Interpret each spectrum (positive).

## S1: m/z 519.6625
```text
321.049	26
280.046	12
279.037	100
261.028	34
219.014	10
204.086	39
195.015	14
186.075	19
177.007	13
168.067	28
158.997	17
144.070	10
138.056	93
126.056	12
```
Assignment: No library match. Formula: undetermined. By mass alone: 168.067 C8H10NO3+, 138.056 C7H8NO2+, 126.056 C6H8NO2+. Retention 12 s.

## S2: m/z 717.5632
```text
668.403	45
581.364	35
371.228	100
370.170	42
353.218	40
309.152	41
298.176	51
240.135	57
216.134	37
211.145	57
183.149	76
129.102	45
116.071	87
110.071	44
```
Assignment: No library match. Formula: undetermined. By mass alone: 116.071 C5H10NO2+. Retention 201 s.

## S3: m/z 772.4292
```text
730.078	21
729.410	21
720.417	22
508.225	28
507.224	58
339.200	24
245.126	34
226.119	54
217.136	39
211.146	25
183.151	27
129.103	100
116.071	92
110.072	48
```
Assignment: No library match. Formula: undetermined. By mass alone: 129.103 C6H13N2O+, 116.071 C5H10NO2+. Retention 269 s.

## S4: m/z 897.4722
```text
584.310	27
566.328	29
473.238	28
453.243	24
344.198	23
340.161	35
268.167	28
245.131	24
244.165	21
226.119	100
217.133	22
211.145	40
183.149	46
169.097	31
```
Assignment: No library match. Formula: undetermined. Retention 287 s.

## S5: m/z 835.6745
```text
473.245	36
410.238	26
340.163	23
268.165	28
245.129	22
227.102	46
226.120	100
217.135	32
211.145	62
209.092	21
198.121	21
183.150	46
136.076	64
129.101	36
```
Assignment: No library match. Formula: undetermined. Retention 292 s.

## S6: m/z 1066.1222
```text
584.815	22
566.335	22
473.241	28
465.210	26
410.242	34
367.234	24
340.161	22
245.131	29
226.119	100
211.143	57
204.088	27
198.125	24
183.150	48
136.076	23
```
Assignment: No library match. Formula: undetermined. By mass alone: 136.076 C8H10NO+. Possible markers: 136.076 (tyrosine immonium). Retention 293 s.

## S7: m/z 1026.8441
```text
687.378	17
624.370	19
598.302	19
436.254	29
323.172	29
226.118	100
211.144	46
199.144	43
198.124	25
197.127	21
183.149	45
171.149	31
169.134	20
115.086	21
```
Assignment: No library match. Formula: undetermined. By mass alone: 169.134 C9H17N2O+, 115.086 C5H11N2O+. Retention 296 s.

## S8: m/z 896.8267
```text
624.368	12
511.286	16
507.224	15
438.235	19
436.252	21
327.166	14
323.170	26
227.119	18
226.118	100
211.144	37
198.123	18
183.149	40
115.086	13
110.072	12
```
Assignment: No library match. Formula: undetermined. By mass alone: 115.086 C5H11N2O+. Retention 299 s.

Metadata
Source: Homo sapiens
Acquired on: maXis
Clinical group: healthy
Material: breast milk
Extract: methanol-water (4:1)
Method: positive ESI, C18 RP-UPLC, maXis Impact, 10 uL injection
Keywords: breast milk, GNPS, SEED CMI
